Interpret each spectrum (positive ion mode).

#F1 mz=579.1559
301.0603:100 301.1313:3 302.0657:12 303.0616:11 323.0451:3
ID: Candidate ion formulas, none certain: C36H23N2O6+ 0.25. Elutes at 0.3 min.

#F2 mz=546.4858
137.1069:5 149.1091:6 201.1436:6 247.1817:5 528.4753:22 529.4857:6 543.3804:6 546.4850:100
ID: Losses from the precursor: H2O to 528.4753. Fragments with one fitting formula: 137.1069 C8H13N2+. Elutes at 4.9 min.

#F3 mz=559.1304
223.0461:4[C6H9ClN6Na+] 225.0322:9 284.9967:7 286.9973:5 299.0496:4 355.0589:6 356.0621:6[C18H15ClN3OS+] 357.0596:13 559.1283:100[C26H25ClN6NaO3S+ precursor]
ID: Best ion formula, uncertain: C26H25ClN6NaO3S+. This scan alone may not settle the call. (p = 0.74). Elutes at 4.9 min.
Ranked candidates for C26H25ClN6O3S [M+Na]+: N#CCCN(C1CCCC1)S(=O)(=O)c1ccc(Nc2ncc3c(n2)-c2ccc(Cl)cc2NC(=O)C3)cc1 (0.08) | [C-]#[N+]CCN(C1CCCC1)S(=O)(=O)c1ccc(Nc2ncc3c(n2)-c2ccc(Cl)cc2NC(=O)C3)cc1 (0.03) | something else (0.89)

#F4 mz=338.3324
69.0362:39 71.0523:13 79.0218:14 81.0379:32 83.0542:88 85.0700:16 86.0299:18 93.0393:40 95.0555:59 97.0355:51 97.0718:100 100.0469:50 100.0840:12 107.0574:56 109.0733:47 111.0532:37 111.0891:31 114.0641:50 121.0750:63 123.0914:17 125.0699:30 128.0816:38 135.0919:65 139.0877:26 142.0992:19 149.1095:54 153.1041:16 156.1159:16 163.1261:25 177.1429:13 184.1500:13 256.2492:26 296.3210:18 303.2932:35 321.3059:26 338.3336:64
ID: Losses from the precursor: NH3 to 321.3059, C2H2O to 296.3210. Fragments with one fitting formula: 135.0919 C8H11N2+, 128.0816 C5H10N3O+, 123.0914 C7H11N2+. Elutes at 5.7 min.

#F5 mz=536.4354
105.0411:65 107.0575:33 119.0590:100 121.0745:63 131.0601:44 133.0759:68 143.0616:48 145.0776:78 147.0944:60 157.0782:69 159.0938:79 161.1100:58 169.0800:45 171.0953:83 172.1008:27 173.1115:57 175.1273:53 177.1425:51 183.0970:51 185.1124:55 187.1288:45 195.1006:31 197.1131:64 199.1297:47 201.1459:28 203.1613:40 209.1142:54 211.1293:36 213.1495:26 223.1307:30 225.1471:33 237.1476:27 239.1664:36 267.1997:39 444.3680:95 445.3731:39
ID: Fragments with one fitting formula: 133.0759 C8H9N2+, 131.0601 C8H7N2+. Elutes at 6.3 min.

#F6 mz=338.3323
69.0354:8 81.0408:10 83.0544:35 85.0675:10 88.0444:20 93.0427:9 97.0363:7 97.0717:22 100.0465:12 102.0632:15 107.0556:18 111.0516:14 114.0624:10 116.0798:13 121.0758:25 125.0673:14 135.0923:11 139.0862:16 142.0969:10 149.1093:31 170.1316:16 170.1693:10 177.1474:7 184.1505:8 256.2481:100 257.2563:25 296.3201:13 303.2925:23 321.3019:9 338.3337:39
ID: Losses from the precursor: C2H2O to 296.3201. Fragments with one fitting formula: 121.0758 C7H9N2+. Elutes at 6.4 min.

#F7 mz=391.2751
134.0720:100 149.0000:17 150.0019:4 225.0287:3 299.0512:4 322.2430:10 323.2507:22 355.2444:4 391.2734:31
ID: Candidate ion formulas, none certain: C26H35N2O+ 0.24. Elutes at 6.6 min.

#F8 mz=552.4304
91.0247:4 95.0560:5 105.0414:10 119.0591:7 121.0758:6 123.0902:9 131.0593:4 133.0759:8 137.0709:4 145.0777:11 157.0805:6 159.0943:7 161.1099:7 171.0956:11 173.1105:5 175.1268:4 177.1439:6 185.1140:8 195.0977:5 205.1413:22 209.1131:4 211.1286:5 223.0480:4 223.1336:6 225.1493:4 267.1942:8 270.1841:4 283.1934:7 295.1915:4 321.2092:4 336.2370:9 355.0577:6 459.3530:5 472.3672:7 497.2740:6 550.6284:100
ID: Fragments with one fitting formula: 133.0759 C8H9N2+, 121.0758 C7H9N2+. Elutes at 6.7 min.

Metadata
Instrument: impact HD
Run type: blank
Dataset: Moorena bouillonii extracts
Tags: Cyanobacterium, Moorena bouillonii
